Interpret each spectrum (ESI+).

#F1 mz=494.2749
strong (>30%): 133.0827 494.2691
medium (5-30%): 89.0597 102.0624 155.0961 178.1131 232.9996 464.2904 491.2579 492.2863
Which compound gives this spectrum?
Ion formula probably C26H40NO8+. This ion alone may not settle the call. tR 2.9 min.

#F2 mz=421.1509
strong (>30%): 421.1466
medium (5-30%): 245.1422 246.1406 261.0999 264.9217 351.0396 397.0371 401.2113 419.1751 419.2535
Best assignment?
Ion formula probably C19H26NaO9+. This ion alone may not settle the call. tR 3.3 min.

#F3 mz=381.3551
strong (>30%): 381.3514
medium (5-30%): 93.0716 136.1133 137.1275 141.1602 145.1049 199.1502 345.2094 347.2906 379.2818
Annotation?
Ion formula probably C28H45+. This scan alone may not settle the call. tR 5.0 min.

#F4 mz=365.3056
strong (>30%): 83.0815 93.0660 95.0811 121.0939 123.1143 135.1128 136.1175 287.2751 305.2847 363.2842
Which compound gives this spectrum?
Ion formula probably C23H41O3+. tR 5.2 min.

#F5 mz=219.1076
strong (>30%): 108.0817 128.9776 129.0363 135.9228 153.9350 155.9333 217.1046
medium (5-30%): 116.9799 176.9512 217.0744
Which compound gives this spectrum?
Formula: undetermined. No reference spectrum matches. tR 7.0 min.

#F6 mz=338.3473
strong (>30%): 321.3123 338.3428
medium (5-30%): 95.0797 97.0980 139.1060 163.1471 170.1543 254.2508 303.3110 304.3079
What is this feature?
Neutral losses: H2O + NH3 to 303.3110. Formula: undetermined. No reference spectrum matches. tR 6.0 min.

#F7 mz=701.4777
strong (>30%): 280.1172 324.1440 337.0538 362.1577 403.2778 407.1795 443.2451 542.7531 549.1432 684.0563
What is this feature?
Ion formula probably C36H70NaO11+. This scan alone may not settle the call. tR 5.5 min.

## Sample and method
Organism or sample type: Homo sapiens
Acquired on: maXis
Material: feces
Clinical group: healthy
Study: DrugMetabolism
Tags: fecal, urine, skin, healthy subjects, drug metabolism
